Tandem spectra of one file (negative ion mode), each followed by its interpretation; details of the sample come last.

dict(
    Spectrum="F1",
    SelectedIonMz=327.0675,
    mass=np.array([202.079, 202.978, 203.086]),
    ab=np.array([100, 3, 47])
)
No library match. Formula candidates: C18H12FO5- 0.53. If right, neutral C18H13FO5, [M-H]-. The spectrum may be mixed. Eluted at 1.3 min. Energy setting: 30.

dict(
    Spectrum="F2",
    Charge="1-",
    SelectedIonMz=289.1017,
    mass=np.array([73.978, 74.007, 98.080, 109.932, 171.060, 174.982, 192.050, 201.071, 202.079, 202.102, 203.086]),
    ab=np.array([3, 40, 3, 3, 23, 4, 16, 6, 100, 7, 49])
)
Tentative composition C15H17N2O2S-. Eluted at 1.6 min. Energy setting: 30.

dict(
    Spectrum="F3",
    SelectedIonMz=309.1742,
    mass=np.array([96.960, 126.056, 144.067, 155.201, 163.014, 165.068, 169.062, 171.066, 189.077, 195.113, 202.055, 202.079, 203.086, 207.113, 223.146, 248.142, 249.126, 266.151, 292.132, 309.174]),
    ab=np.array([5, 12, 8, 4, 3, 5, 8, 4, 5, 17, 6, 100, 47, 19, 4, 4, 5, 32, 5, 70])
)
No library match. No confident formula. Eluted at 1.3 min. Energy setting: 30.

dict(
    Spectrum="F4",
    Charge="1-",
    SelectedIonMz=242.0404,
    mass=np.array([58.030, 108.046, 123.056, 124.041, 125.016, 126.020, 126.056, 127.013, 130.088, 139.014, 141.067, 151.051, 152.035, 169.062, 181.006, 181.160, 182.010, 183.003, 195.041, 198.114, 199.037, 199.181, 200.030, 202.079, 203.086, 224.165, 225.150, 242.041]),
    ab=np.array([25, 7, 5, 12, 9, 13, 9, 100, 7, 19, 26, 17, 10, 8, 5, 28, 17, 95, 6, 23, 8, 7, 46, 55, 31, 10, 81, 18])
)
Ion formula C11H11ClNO3-; adduct and structure open. The selected precursor is its M+2 isotope peak. Eluted at 1.4 min. Energy setting: 30.

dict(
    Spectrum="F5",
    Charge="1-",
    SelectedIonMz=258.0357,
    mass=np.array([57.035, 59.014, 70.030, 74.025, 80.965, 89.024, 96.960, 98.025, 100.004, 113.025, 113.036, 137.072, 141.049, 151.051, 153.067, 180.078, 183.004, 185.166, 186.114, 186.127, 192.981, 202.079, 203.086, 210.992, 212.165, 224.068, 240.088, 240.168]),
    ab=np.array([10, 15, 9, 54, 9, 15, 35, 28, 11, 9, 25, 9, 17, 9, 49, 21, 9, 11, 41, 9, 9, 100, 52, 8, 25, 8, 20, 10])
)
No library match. No confident formula. By mass alone: 113.036 C4H5N2O2-, 100.004 C3H2NO3-, 98.025 C4H4NO2-, 89.024 C3H5O3-, 74.025 C2H4NO2-, 70.030 C3H4NO-, 59.014 C2H3O2-, 57.035 C3H5O-. Often a marker: 89.024 (lactate), 74.025 (glycinate); isomers are possible. The spectrum may be mixed. Eluted at 1.4 min. Energy setting: 30.

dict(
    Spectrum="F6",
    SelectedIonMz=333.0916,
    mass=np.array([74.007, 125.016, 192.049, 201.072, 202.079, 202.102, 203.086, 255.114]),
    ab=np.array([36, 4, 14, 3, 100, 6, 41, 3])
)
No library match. Formula candidates: C16H17N2O4S- 0.50. If right, neutral C16H18N2O4S, [M-H]-. Assuming C16H17N2O4S-: fragment formulas: 192.049 C10H10NOS-, 74.007 C2H4NS-. The spectrum may be mixed. Eluted at 1.5 min. Energy setting: 30.

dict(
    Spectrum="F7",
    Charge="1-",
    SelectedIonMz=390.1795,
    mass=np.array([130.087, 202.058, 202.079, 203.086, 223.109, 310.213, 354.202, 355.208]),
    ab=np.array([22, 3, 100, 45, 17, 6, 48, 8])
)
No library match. No confident formula. Neutral losses: HCl to 354.202. By mass alone: 130.087 C6H12NO2-. Eluted at 1.4 min. Energy setting: 30.

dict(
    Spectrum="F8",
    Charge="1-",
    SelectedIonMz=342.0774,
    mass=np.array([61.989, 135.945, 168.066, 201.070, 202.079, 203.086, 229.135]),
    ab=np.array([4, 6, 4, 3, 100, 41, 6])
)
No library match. Formula candidates: C21H12NO4- 0.89. If right, neutral C21H13NO4, [M-H]-. Eluted at 1.4 min. Energy setting: 30.

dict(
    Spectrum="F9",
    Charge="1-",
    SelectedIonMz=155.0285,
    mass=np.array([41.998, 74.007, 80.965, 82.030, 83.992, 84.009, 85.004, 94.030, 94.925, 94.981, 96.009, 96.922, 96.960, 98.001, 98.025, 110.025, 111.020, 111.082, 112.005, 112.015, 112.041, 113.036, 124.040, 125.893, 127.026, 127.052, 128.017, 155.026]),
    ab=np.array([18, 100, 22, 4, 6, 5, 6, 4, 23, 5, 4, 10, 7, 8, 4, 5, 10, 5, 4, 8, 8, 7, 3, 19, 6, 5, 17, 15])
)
Tentative composition C6H7N2OS-. (p = 0.60). Eluted at 1.5 min. Energy setting: 30.
Peak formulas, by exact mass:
- 128.017: C5H6NOS- loss of HCN
- 83.992: C3H2NS- loss of C3H5NO
- 82.030: C4H4NO- loss of C2H3NS
- 74.007: C2H4NS- loss of C4H3NO
- 41.998: CNO- loss of C5H7NS

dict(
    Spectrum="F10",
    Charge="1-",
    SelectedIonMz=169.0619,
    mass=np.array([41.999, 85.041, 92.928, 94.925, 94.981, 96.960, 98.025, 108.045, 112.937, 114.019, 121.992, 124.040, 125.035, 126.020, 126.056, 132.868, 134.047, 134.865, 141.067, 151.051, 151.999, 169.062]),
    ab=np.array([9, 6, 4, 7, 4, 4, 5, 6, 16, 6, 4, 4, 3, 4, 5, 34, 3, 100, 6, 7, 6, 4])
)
Tentative composition C7H9N2O3-. Much of the strong signal is not assigned to this ion. The spectrum may be mixed. Eluted at 1.3 min. Energy setting: 30.

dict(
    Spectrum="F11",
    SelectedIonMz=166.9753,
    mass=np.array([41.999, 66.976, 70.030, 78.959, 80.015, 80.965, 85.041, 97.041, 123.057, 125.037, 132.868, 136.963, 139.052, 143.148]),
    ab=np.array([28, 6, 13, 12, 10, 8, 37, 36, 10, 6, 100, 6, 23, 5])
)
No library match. No confident formula. The spectrum may be mixed. Eluted at 1.4 min. Energy setting: 30.

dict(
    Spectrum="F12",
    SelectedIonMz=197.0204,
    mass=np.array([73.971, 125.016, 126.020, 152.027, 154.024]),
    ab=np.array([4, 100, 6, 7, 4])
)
C9H7ClNO2-; most likely C9H8ClNO2 as [M-H]-. No structure assigned. The selected precursor is its M+1 isotope peak. (p = 0.85) The spectrum may be mixed. Eluted at 1.5 min. Energy setting: 30.

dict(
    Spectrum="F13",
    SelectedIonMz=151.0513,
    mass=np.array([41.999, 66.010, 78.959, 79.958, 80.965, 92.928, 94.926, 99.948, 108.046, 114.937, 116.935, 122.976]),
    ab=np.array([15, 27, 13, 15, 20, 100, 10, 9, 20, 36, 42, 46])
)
C7H7N2O2-; most likely C7H8N2O2 as [M-H]-. No structure assigned. Much of the strong signal is not assigned to this ion. Eluted at 1.4 min. Energy setting: 30.

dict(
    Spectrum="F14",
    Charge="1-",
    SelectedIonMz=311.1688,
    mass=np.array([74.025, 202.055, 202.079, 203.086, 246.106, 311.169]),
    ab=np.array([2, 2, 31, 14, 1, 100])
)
Tentative composition C17H27O3S-. The call may need more than this one scan. Eluted at 1.3 min. Energy setting: 30.

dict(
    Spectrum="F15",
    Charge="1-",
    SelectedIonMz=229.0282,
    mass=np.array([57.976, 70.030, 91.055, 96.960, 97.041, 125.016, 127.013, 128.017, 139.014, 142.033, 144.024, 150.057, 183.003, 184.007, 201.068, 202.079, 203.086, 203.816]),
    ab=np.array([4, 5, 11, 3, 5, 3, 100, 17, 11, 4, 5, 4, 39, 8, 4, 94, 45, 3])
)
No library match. No confident formula. By mass alone: 91.055 C7H7-, 70.030 C3H4NO-. The spectrum may be mixed. Eluted at 1.3 min. Energy setting: 30.

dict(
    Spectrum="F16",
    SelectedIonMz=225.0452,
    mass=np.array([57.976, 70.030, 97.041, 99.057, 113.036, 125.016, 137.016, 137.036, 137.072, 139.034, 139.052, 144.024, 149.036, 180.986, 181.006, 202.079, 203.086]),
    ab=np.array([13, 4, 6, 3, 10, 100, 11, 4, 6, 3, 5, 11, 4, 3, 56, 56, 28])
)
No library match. No confident formula. By mass alone: 139.052 C6H7N2O2-, 137.072 C7H9N2O-, 113.036 C4H5N2O2-, 97.041 C4H5N2O-. The spectrum may be mixed. Eluted at 1.4 min. Energy setting: 30.

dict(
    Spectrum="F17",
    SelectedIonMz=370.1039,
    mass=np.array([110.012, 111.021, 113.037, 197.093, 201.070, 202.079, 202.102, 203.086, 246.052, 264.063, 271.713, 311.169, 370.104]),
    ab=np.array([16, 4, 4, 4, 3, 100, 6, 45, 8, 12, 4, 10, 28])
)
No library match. No confident formula. Eluted at 1.6 min. Energy setting: 30.

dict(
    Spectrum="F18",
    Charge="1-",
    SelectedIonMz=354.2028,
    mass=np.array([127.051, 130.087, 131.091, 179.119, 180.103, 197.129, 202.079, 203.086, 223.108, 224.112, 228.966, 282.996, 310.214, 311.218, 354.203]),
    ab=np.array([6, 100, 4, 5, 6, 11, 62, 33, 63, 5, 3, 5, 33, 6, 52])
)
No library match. Formula candidates: C17H28N3O5- 0.12. Neutral losses: CO2 to 310.214. By mass alone: 130.087 C6H12NO2-, 127.051 C5H7N2O2-. Eluted at 1.4 min. Energy setting: 30.

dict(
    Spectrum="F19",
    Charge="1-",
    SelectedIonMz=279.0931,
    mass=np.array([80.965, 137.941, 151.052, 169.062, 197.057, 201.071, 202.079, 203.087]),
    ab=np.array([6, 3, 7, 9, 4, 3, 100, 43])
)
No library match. Formula candidates: C20H11N2- 0.20. Eluted at 1.4 min. Energy setting: 30.

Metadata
Instrument: Thermo Orbitrap Exploris 120
Run type: pooled QC
This injection: chromatography: HILIC; ACQUITY UPLC BEH Amide (150 x 2.1 mm, 1.7 μm); material: Tumor cells
Title: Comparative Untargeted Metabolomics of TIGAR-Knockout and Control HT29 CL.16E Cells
